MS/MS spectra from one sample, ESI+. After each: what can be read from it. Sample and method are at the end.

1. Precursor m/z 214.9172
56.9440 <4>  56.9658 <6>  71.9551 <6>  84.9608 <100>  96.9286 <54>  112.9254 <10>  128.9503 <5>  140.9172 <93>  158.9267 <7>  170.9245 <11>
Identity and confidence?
Reads as inorganic or metal-containing ion. Confidence 0.80. RT 14.2 min.

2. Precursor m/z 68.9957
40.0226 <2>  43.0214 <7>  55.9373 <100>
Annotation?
Reads as inorganic or metal-containing ion. Confidence 0.80. RT 14.2 min.

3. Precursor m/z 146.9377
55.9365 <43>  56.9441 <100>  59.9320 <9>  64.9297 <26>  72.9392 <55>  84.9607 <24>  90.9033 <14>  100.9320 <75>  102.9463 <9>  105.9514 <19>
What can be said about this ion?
Reads as inorganic or metal-containing ion. Confidence 0.80. RT 14.2 min.

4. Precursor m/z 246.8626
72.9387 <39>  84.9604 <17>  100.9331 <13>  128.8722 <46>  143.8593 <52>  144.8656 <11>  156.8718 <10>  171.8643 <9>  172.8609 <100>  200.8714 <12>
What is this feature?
Reads as inorganic or metal-containing ion. Confidence 0.80. RT 14.2 min.

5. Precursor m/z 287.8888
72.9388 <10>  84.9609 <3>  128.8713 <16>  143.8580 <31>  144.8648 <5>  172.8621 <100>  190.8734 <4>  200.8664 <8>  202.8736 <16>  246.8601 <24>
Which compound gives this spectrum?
Reads as inorganic or metal-containing ion. Confidence 0.80. RT 14.2 min.

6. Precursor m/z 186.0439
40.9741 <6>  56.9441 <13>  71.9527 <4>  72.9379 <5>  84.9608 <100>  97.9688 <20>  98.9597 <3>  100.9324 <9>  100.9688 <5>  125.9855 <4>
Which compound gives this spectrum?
Reads as inorganic or metal-containing ion. Confidence 0.80. RT 14.2 min.

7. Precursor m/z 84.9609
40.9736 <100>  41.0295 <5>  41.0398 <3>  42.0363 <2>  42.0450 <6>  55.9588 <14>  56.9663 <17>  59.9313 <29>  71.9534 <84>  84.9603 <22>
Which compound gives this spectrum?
Reads as inorganic or metal-containing ion. Confidence 0.80. RT 14.3 min.

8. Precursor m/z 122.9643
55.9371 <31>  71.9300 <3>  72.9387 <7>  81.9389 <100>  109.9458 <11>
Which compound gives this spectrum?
Reads as inorganic or metal-containing ion. Confidence 0.80. RT 14.3 min.

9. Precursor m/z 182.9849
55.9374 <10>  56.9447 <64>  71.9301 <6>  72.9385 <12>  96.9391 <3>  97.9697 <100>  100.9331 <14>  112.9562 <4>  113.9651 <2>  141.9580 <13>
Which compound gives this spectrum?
Probably not a sample metabolite as such: iron adduct ion, FeC5H7N2O2+. Confidence 0.81. RT 14.3 min.

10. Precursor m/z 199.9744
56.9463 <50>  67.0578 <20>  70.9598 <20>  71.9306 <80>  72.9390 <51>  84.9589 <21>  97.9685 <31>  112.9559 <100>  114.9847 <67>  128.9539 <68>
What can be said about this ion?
Reads as inorganic or metal-containing ion. Confidence 0.80. RT 14.3 min.

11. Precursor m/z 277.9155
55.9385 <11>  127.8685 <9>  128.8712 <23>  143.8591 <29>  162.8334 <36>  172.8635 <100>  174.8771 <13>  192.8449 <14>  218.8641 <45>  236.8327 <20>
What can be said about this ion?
Reads as inorganic or metal-containing ion. A better scan would help confirm this. Confidence 0.73. RT 14.3 min.

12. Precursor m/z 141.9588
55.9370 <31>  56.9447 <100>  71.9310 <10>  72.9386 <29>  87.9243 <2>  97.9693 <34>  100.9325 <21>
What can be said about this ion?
Reads as inorganic or metal-containing ion. Confidence 0.80. RT 14.3 min.

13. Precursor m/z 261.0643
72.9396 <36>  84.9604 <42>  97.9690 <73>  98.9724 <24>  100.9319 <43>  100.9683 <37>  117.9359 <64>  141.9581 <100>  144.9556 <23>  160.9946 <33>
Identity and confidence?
Reads as inorganic or metal-containing ion. Confidence 0.80. RT 14.3 min.

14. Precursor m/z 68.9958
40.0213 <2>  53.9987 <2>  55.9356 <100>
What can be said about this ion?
Reads as inorganic or metal-containing ion. A better scan would help confirm this. Confidence 0.78. RT 14.3 min.

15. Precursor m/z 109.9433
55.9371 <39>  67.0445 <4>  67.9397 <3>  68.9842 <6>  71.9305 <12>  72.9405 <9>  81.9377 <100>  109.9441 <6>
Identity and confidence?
Reads as inorganic or metal-containing ion. Confidence 0.80. RT 14.3 min.

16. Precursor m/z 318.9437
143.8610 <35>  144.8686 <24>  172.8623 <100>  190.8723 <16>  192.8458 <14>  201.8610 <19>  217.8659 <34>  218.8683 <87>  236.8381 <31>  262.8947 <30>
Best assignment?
Reads as inorganic or metal-containing ion. Confidence 0.80. RT 14.3 min.

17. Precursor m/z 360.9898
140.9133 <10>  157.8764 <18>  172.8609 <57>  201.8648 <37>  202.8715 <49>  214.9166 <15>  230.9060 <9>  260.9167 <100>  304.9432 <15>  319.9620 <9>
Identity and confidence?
Reads as inorganic or metal-containing ion. Confidence 0.80. RT 14.3 min.

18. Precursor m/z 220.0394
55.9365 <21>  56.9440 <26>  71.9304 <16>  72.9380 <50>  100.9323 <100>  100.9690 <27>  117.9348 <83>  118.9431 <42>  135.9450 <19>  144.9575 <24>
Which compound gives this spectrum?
Reads as inorganic or metal-containing ion. Confidence 0.80. RT 14.3 min.

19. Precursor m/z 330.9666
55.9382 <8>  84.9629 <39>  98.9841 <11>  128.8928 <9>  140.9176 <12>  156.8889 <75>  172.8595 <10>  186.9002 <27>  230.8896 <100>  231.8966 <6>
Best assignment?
Reads as inorganic or metal-containing ion. Confidence 0.80. RT 14.3 min.

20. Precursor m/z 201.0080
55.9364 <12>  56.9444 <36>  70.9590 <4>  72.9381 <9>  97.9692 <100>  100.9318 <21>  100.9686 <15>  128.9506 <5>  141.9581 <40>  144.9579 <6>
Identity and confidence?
Reads as inorganic or metal-containing ion. Confidence 0.80. RT 14.3 min.

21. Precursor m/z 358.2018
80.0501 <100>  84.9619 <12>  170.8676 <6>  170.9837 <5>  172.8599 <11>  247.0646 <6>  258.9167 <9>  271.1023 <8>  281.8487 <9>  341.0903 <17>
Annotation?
Tentative composition C21H28NO4+. Confidence 0.77. RT 14.3 min.
Assigned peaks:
  m/z 80.0501 C5H6N+

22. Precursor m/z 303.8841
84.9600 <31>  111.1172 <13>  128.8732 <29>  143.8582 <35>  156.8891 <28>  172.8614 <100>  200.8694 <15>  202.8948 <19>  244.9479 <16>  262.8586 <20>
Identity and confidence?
Reads as inorganic or metal-containing ion. A better scan would help confirm this. Confidence 0.77. RT 14.3 min.

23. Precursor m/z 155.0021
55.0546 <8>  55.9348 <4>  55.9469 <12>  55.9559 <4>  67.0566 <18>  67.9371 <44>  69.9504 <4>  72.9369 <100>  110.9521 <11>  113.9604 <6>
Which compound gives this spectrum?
Reads as inorganic or metal-containing ion. Confidence 0.80. RT 14.4 min.

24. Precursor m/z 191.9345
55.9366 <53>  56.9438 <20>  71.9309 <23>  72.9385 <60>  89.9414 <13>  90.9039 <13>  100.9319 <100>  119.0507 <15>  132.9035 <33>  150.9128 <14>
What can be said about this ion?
Reads as inorganic or metal-containing ion. Confidence 0.80. RT 14.4 min.

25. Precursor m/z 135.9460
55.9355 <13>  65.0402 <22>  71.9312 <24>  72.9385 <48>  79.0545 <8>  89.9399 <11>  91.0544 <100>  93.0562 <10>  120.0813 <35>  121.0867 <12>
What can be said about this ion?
Precursor loses CH2O2 to 89.9399, CH2O2 + H2O to 71.9312. No formula scored well. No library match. RT 14.4 min.

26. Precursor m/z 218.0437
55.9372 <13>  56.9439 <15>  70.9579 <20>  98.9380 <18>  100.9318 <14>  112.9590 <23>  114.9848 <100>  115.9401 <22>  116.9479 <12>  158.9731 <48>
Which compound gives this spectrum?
Reads as inorganic or metal-containing ion. Confidence 0.80. RT 14.4 min.

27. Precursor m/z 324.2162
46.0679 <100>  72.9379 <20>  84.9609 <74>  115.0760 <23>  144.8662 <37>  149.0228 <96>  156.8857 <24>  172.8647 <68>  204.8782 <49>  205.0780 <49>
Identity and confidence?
Tentative composition C18H30NO4+. Much of the strong signal is not assigned to this ion. RT 14.4 min.

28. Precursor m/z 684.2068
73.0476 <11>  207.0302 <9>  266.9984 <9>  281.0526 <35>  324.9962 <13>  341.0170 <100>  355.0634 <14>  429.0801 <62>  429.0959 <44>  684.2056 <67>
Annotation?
Reads as siloxane background ion. Confidence 0.95. RT 15.2 min.

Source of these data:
Source given for the study: unidentified soil organisms
Instrument: TripleTOF 5600
Material: soil
Method: positive mode, TripleTOF 5600
Study: Nitrogen deposition soil samples
Keywords: untargeted soil metabolomics
Repository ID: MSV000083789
